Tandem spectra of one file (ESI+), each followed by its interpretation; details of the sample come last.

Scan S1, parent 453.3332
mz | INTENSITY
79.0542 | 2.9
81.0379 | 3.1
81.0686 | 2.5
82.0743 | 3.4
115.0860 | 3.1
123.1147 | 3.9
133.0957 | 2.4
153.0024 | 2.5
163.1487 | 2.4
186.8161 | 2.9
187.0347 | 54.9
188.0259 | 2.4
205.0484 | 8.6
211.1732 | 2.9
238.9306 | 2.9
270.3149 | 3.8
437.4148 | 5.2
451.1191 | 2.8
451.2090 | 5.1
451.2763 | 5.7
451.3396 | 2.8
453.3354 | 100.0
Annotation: Tentative composition C30H45O3+. A better scan would help confirm this. Eluted at 9.2 min.

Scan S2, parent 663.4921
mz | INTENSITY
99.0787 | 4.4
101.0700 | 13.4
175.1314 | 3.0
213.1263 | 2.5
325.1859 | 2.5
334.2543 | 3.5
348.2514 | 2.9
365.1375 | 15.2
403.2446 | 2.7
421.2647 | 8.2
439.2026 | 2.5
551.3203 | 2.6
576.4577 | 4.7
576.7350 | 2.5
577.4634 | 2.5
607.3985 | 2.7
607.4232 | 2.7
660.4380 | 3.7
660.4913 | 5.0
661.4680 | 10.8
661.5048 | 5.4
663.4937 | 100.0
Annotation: Tentative composition C36H68N2NaO7+. A better scan would help confirm this. Eluted at 9.2 min.

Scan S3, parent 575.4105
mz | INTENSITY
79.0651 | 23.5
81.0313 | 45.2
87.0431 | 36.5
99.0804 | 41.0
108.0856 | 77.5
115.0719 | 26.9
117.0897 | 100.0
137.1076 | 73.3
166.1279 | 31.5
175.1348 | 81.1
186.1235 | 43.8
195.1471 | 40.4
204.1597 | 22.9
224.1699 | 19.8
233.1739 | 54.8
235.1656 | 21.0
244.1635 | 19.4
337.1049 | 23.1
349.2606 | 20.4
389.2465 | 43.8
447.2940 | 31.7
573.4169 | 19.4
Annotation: Fragments with one fitting formula: 137.1076 C8H13N2+, 99.0804 C6H11O+, 87.0431 C4H7O2+. No confident formula. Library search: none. Eluted at 9.2 min.

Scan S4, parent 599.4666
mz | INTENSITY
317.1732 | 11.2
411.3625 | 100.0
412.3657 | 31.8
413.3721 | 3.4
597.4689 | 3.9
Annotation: Tentative composition C38H63O5+. A better scan would help confirm this. Estimated probability 0.71. Eluted at 9.2 min.
Annotated peaks: m/z 317.1732 C19H25O4+; m/z 411.3625 C29H47O+

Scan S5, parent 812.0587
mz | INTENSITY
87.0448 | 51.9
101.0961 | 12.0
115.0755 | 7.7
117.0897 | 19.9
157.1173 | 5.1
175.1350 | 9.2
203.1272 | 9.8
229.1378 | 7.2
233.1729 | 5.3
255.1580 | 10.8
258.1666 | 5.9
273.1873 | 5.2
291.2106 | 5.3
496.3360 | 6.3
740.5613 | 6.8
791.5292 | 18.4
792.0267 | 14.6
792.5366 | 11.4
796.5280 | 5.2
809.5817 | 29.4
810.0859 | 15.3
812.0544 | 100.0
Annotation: Fragments with one fitting formula: 115.0755 C6H11O2+, 101.0961 C6H13O+. No confident formula. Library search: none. Eluted at 9.0 min.

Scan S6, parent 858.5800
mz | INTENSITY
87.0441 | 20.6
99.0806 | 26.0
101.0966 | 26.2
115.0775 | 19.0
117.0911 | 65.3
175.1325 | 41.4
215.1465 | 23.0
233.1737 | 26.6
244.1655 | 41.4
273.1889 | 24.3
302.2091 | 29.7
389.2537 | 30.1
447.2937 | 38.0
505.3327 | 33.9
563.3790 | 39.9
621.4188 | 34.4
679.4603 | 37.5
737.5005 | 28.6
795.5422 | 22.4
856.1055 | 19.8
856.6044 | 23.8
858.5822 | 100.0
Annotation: Fragments with one fitting formula: 117.0911 C6H13O2+, 101.0966 C6H13O+, 99.0806 C6H11O+, 87.0441 C4H7O2+. No confident formula. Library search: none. Eluted at 9.2 min.

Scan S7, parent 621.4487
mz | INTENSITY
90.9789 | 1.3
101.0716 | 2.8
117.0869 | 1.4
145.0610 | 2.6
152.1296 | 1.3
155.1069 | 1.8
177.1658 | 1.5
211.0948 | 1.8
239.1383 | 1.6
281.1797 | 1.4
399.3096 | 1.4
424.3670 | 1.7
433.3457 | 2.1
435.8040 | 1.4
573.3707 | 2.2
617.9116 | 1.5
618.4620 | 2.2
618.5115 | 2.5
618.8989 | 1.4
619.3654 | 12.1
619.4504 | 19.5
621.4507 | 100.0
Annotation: Tentative composition C38H62NaO5+. This ion alone may not settle the call. Eluted at 9.2 min.

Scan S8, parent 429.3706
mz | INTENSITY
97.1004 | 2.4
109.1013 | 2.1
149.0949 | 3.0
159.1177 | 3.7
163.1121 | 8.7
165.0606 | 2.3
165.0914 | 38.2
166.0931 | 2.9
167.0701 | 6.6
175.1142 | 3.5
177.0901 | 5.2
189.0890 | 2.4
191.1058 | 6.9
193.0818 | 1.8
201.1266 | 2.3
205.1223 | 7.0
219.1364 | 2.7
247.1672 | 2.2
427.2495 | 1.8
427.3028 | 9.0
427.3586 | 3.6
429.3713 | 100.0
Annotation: Likely formula C29H48O2 ([M+H]+, ion C29H49O2+). Class: Prenol lipids. Estimated probability 0.84. Eluted at 9.2 min.
Annotated peaks: m/z 97.1004 C7H13+; m/z 109.1013 C8H13+; m/z 149.0949 C10H13O+; m/z 163.1121 C11H15O+; m/z 165.0914 C10H13O2+; m/z 177.0901 C11H13O2+; m/z 191.1058 C12H15O2+; m/z 201.1266 C14H17O+; m/z 205.1223 C13H17O2+; m/z 219.1364 C14H19O2+; m/z 247.1672 C16H23O2+; m/z 429.3713 precursor
Structure candidates for C29H48O2 [M+H]+, most likely first: Cc1c(C)c2c(c(C)c1O)CCC(C)(C=CCC(C)CCCC(C)CCCC(C)C)O2 0.25; Cc1c(C)c2c(c(C)c1O)CCC(C)(CCCC(C)CCCC(C)CCC1CC1C)O2 0.04; C=C(C)C(CCC(C)CCCC(C)C)CCC1(C)CCc2c(C)c(O)c(C)c(C)c2O1 0.03; something else 0.68

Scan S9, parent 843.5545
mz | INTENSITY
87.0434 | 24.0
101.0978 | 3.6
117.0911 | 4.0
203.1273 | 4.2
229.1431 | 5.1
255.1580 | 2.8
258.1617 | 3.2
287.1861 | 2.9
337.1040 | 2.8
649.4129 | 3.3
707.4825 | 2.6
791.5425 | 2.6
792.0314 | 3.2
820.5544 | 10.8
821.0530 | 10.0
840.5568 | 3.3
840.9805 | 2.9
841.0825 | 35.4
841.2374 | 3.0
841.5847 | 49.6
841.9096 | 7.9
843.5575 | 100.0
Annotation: Fragments with one fitting formula: 117.0911 C6H13O2+, 87.0434 C4H7O2+. No confident formula. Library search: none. Eluted at 9.2 min.

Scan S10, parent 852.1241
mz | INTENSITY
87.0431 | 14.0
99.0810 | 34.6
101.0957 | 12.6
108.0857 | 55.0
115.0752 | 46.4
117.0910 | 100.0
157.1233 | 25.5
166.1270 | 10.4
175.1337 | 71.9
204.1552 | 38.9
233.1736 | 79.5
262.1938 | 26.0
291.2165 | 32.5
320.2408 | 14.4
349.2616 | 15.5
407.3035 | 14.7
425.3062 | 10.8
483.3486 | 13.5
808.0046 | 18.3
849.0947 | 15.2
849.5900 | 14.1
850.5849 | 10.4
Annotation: Fragments with one fitting formula: 117.0910 C6H13O2+, 115.0752 C6H11O2+, 99.0810 C6H11O+, 87.0431 C4H7O2+. No confident formula. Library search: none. Eluted at 9.1 min.

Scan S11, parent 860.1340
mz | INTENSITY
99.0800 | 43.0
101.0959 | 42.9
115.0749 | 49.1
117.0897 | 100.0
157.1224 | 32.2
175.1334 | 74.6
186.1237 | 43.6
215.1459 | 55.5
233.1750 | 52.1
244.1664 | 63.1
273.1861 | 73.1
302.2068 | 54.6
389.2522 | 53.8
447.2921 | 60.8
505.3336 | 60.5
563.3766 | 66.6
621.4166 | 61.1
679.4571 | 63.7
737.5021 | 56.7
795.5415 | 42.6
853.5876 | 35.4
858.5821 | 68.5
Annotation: Fragments with one fitting formula: 157.1224 C9H17O2+, 101.0959 C6H13O+. No confident formula. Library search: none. Eluted at 9.2 min.

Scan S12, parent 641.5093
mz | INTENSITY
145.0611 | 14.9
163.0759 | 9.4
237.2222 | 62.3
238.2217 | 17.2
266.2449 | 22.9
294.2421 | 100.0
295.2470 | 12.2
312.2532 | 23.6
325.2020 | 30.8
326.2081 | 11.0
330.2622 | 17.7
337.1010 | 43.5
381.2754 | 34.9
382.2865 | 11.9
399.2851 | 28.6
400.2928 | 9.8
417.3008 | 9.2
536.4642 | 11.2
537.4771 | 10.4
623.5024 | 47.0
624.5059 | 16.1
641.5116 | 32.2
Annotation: Likely formula C36H68N2O7 ([M+H]+, ion C36H69N2O7+). Estimated probability 0.96. Eluted at 9.2 min.
Annotated peaks: m/z 145.0611 C5H9N2O3+; m/z 163.0759 C10H11O2+; m/z 294.2421 C18H32NO2+; m/z 312.2532 C18H34NO3+; m/z 325.2020 C21H27NO2+•; m/z 330.2622 C18H36NO4+; m/z 381.2754 C21H37N2O4+; m/z 399.2851 C21H39N2O5+; m/z 536.4642 C33H62NO4+; m/z 641.5116 precursor
Structure candidates for C36H68N2O7 [M+H]+, most likely first: Topostin D (D640), CCCCCCCCCCCCCC(CC(=O)NCC(=O)NC(CO)C(=O)O)OC(=O)CCCCCCCCCCCC(C)C 0.14; CC(C)CCCCCCCCCCCC(=O)OC(CCCCCCCCCCC(C)C)CC(=O)NCC(=O)NC(CO)C(=O)O 0.14; NAGlySer 15:0/16:0, CCCCCCCCCCCCCCC(=O)OC(CCCCCCCC)CCCCCCC(=O)NCC(=O)NC(CO)C(=O)O 0.04; something else 0.68

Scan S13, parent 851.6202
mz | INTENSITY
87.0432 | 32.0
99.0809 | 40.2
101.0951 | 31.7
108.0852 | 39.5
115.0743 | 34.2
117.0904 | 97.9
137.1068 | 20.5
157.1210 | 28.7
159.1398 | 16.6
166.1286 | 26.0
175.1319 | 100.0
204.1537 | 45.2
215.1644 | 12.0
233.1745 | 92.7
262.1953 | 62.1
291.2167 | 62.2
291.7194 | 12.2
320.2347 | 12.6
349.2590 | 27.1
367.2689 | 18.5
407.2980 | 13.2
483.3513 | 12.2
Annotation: Fragments with one fitting formula: 137.1068 C8H13N2+, 99.0809 C6H11O+, 87.0432 C4H7O2+. No confident formula. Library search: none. Eluted at 9.2 min.

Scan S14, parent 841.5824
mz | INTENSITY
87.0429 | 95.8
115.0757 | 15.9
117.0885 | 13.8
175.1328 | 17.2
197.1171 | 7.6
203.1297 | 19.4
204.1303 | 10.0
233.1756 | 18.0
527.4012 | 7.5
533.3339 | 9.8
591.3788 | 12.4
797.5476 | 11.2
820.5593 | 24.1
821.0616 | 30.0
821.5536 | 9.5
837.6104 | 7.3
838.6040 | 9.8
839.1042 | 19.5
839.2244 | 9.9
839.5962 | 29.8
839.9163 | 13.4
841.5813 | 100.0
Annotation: Fragments with one fitting formula: 115.0757 C6H11O2+, 87.0429 C4H7O2+. No confident formula. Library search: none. Eluted at 9.2 min.

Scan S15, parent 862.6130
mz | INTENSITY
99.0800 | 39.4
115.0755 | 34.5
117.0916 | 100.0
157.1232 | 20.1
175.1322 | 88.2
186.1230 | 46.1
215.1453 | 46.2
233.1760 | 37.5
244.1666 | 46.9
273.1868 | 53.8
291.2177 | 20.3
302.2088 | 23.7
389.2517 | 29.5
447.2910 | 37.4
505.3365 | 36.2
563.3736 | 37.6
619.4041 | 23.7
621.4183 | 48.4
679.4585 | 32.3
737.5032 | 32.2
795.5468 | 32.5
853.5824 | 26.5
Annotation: Fragments with one fitting formula: 117.0916 C6H13O2+, 115.0755 C6H11O2+. No confident formula. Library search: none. Eluted at 9.1 min.

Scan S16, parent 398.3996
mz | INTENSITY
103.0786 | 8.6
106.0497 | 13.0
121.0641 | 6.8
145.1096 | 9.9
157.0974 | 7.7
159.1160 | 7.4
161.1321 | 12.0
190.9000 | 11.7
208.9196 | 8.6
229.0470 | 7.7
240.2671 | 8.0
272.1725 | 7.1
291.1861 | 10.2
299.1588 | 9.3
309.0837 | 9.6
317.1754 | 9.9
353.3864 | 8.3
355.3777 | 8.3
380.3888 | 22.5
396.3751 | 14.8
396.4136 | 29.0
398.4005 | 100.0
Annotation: Tentative composition C25H52NO2+. Eluted at 9.2 min.

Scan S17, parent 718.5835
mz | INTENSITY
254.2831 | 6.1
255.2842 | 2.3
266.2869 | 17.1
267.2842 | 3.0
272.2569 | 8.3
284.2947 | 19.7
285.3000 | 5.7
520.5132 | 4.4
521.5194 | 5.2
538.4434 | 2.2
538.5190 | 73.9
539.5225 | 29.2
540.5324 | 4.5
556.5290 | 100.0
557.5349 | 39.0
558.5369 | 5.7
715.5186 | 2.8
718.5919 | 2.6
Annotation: Tentatively the lipid HexCer 34:0;O3 (C40H79NO9, [M+H]+). Estimated probability 0.57. Eluted at 9.1 min.
Annotated peaks: m/z 254.2831 C17H36N+; m/z 272.2569 C16H34NO2+; m/z 284.2947 C18H38NO+; m/z 538.5190 C34H68NO3+; m/z 540.5324 C34H70NO3+; m/z 556.5290 C34H70NO4+

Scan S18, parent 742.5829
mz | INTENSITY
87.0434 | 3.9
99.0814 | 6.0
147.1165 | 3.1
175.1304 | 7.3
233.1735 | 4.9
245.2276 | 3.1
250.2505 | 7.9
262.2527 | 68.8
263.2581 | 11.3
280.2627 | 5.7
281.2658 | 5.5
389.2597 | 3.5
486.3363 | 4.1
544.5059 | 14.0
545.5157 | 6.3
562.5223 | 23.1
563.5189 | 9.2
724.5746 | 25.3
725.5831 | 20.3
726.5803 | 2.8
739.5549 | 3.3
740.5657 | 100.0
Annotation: Composition C42H80NO9+; not identified further. Eluted at 9.1 min.

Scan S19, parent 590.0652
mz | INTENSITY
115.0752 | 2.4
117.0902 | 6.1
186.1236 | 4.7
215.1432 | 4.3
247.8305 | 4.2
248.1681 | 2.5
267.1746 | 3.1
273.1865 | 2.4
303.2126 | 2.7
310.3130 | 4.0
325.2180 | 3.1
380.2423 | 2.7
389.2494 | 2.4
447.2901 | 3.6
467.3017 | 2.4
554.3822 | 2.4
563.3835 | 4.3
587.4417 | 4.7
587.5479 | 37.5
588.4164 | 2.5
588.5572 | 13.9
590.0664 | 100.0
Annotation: Likely inorganic or metal-containing ion. A better scan would help confirm this. Estimated probability 0.78. Eluted at 9.2 min.

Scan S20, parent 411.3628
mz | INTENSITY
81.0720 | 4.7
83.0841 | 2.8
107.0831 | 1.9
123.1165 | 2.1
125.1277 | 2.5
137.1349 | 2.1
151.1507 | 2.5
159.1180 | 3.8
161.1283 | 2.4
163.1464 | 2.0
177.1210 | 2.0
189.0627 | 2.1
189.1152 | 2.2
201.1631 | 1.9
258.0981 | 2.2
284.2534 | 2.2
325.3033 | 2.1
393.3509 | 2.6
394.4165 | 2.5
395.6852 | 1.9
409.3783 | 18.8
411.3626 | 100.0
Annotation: Composition C29H47O+; not identified further. A better scan would help confirm this. Eluted at 9.2 min.

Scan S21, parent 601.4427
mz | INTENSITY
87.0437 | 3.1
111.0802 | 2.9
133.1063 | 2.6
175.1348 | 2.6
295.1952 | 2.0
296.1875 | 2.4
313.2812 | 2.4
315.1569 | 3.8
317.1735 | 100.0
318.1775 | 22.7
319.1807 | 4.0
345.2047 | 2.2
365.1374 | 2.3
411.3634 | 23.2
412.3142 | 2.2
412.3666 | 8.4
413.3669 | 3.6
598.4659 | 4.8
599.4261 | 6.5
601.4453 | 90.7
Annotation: Tentative composition C37H61O6+. A better scan would help confirm this. Estimated probability 0.71. Eluted at 9.1 min.
Annotated peaks: m/z 317.1735 C19H25O4+; m/z 411.3634 C29H47O+; m/z 601.4453 precursor

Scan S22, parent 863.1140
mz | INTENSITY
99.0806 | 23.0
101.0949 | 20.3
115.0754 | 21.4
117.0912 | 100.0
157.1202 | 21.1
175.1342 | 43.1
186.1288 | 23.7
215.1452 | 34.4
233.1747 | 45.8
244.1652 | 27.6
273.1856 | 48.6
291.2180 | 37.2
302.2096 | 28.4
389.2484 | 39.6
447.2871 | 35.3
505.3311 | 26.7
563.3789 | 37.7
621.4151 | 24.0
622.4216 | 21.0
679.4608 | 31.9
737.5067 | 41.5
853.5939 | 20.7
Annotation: Fragments with one fitting formula: 117.0912 C6H13O2+, 115.0754 C6H11O2+, 99.0806 C6H11O+. No confident formula. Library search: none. Eluted at 9.1 min.

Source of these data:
Organism or sample type: Homo sapiens
Acquired on: maXis
Material: feces
Study: Danone fermentation study
MassIVE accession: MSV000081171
